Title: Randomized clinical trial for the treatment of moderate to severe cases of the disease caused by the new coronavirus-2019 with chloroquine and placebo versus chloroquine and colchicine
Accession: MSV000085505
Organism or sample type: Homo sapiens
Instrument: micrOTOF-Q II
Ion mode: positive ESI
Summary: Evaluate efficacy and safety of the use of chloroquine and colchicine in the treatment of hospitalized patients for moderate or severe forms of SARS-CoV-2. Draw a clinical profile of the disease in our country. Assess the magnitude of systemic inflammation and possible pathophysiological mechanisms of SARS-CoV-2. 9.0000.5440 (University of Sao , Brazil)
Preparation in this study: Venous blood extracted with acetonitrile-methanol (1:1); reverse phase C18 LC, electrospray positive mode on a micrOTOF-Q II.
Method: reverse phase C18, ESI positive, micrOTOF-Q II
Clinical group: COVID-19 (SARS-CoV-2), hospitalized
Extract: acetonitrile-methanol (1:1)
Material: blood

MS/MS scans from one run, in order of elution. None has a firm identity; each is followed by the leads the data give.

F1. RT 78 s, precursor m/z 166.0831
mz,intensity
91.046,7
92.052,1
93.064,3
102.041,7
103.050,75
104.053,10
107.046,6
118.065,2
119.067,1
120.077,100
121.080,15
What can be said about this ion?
Candidate ion formulas, none certain: C4H12N3O4+ (score 0.17, explains 64%).

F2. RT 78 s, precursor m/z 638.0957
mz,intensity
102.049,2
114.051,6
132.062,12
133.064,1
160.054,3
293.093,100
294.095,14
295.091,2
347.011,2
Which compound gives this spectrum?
Candidate ion formulas, none certain: C30H24NO13S+ (score 0.12, explains 100%).

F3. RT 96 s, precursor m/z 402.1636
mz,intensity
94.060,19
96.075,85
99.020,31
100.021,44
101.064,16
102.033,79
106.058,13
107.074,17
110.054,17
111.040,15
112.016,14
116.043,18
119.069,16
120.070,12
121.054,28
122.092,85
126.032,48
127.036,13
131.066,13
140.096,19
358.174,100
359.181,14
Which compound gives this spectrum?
Mass differences fit CO2 to 358.174. Fragments with one fitting formula: 119.069 C5H11O3+.

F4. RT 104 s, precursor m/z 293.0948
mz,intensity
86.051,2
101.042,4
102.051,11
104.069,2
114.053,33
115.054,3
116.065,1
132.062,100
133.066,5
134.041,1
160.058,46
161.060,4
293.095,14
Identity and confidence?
Composition C10H17N2O8+; not identified further. A better scan would help confirm this.

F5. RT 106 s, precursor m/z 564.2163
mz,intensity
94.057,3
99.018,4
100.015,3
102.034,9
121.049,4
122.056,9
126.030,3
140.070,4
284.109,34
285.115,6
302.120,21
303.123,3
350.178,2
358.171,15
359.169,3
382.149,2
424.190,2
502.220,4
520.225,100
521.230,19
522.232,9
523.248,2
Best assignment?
Mass differences fit CO2 to 520.225. Fragments with one fitting formula: 102.034 C7H4N+.

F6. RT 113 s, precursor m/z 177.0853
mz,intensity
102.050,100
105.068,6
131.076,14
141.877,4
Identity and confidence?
Tentative composition C6H13N2O4+. Much of the strong signal is not assigned to this ion.

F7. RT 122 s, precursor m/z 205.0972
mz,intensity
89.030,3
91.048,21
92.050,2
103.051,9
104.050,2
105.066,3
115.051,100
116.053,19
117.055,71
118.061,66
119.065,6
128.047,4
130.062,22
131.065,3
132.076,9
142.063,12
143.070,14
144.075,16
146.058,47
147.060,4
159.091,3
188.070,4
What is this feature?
Composition C11H13N2O2+; not identified further. Another ion of the same compound would help confirm this. Much of the strong signal is not assigned to this ion.

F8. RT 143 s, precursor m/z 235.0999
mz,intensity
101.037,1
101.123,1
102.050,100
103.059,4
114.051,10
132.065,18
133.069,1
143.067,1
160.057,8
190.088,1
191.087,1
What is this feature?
Candidate ion formulas, none certain: C11H15N4S+ (score 0.12, explains 50%); C10H19O4S+ (score 0.10, explains 53%).
